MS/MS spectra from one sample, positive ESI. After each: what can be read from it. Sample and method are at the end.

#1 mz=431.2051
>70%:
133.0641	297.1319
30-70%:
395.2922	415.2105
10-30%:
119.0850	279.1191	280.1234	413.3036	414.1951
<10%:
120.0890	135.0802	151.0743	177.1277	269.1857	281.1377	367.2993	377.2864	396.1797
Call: C24H31O7+; most likely C24H30O7 as [M+H]+. No structure assigned. This scan alone may not settle the call. Retention time: 43 s.
Peak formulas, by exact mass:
m/z 297.1319 C15H21O6+
m/z 281.1377 C15H21O5+
m/z 177.1277 C12H17O+
m/z 151.0743 C9H11O2+
m/z 135.0802 C9H11O+
m/z 133.0641 C9H9O+
m/z 119.0850 C9H11+

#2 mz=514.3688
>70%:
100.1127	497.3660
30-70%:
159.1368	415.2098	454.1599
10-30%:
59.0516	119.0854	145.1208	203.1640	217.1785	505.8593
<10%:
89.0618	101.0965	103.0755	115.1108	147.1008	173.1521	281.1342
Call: Small ions: 119.0854 C9H11+, 101.0965 C6H13O+, 100.1127 C6H14N+. No confident formula. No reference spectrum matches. Retention time: 44 s.

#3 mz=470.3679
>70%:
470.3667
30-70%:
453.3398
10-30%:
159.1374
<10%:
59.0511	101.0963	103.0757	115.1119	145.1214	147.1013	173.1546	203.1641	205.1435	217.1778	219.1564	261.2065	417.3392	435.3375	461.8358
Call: Best ion formula, uncertain: C23H52NO8+. This scan alone may not settle the call. Retention time: 46 s.
Peak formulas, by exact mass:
m/z 470.3667 precursor
m/z 453.3398 C23H49O8+ loss of NH3
m/z 205.1435 C10H21O4+
m/z 203.1641 C11H23O3+
m/z 159.1374 C9H19O2+
m/z 145.1214 C8H17O2+
m/z 115.1119 C7H15O+
m/z 103.0757 C5H11O2+
m/z 101.0963 C6H13O+
Possible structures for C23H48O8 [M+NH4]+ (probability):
28% CCCCCCCCCOCCOCCOCCOCCOCCOCCOCCO
72% something else

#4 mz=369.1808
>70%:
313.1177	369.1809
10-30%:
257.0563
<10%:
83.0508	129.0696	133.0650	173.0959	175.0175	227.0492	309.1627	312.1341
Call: Best ion formula, uncertain: C21H25N2O4+. Retention time: 51 s.
Peak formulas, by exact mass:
m/z 369.1809 precursor
m/z 313.1177 C17H17N2O4+ loss of C4H8
m/z 257.0563 C13H9N2O4+
m/z 173.0959 C12H13O+

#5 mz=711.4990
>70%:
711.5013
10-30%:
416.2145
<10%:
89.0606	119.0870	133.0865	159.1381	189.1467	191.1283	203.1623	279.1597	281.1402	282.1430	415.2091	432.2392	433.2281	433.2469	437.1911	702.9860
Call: Small ions: 133.0865 C6H13O3+, 89.0606 C4H9O2+. No confident formula. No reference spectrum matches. Retention time: 54 s.

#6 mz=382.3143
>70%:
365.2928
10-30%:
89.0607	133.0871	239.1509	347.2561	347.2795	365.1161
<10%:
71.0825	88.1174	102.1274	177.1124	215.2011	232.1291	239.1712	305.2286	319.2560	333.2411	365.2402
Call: Mass differences fit H2O + NH3 to 347.2795. Small ions: 89.0607 C4H9O2+. No confident formula. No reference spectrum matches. Retention time: 61 s.

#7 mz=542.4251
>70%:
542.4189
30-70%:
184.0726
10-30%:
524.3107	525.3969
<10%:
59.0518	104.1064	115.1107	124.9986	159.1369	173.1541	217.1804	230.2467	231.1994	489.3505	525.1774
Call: Mass differences fit NH3 to 525.3969. Small ions: 173.1541 C10H21O2+, 104.1064 C5H14NO+. Commonly read as 104.1064 (choline), though other structures fit. No confident formula. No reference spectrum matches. Retention time: 65 s.

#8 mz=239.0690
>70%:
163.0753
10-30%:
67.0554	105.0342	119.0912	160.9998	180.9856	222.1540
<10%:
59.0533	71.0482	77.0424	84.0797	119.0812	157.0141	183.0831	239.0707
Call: Best ion formula, uncertain: C15H11O3+. This spectrum alone may not be enough to confirm it. Retention time: 65 s.

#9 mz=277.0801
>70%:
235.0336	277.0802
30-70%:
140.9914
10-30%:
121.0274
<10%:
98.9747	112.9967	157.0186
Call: Best ion formula, uncertain: C16H16ClO2+. The selected precursor is its M+2 isotope peak. Retention time: 73 s.

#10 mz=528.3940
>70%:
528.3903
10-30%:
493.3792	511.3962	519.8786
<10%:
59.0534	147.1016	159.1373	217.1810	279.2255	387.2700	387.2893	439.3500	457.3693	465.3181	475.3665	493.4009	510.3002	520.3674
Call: No confident formula. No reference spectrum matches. Retention time: 74 s.

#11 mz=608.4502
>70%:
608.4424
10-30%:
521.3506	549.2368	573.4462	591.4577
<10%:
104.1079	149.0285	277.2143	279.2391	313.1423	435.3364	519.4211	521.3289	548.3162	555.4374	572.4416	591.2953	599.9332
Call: Small ions: 104.1079 C5H14NO+. No confident formula. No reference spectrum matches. Retention time: 90 s.

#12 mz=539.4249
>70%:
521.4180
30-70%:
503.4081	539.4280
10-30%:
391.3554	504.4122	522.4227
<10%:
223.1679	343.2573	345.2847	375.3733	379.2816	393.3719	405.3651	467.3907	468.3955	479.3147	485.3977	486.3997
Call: C32H59O6+; most likely C32H58O6 as [M+H]+. No structure assigned. Retention time: 91 s.
Peak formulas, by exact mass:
m/z 539.4280 precursor
m/z 521.4180 C32H57O5+ loss of H2O
m/z 503.4081 C32H55O4+ loss of 2 H2O
m/z 485.3977 C32H53O3+ loss of 3 H2O
m/z 467.3907 C32H51O2+ loss of H8O4
m/z 391.3554 C26H47O2+
m/z 379.2816 C23H39O4+
Possible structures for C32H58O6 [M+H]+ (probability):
11% 13,20-dioxodotriacontanedioic acid, O=C(O)CCCCCCCCCCCC(=O)CCCCCCC(=O)CCCCCCCCCCCC(=O)O
89% something else

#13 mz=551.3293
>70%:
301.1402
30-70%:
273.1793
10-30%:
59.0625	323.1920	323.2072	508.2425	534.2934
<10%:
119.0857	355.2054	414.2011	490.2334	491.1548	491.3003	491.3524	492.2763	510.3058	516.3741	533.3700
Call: Small ions: 119.0857 C9H11+. Ranked ion formulas (unconfirmed): C27H48N2NaO8+ 0.09. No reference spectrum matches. Retention time: 92 s.

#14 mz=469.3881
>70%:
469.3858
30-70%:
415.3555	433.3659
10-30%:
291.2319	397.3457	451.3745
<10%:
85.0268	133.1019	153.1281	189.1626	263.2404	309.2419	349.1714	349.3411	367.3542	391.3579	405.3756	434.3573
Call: C28H53O5+; most likely C28H52O5 as [M+H]+. No structure assigned. Retention time: 94 s.
Peak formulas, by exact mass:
m/z 469.3858 precursor
m/z 433.3659 C28H49O3+ loss of 2 H2O
m/z 415.3555 C28H47O2+ loss of 3 H2O
m/z 397.3457 C28H45O+ loss of H8O4
m/z 367.3542 C24H47O2+

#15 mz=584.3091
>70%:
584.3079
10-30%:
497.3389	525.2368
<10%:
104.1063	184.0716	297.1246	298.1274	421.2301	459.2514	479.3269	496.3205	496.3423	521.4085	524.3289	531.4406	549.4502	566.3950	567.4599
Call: A weak lead: LPC 20:3, C28H52NO7P, [M+K]+. Another ion of the same compound would help confirm this. Retention time: 94 s.
Peak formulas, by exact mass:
m/z 584.3079 precursor
m/z 525.2368 C25H43KO7P+ loss of C3H9N
m/z 497.3389 C28H50O5P+ loss of H2KNO2
m/z 496.3205 C27H47NO5P+ loss of CH5KO2
m/z 479.3269 C28H48O4P+
m/z 184.0716 C9H12O4+•
m/z 104.1063 C5H14NO+

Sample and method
Organism: Homo sapiens
Sample metadata: material: serum; treatment: subcutaneous leptin; clinical group: fatty liver disease (NAFLD); method: positive mode QTOF; time: 12 months
Study: Metabolomics Workbench ST000677 - GNPS - Nonalcoholic steatohepatitis (NASH) changes with S.Q. Leptin administrations
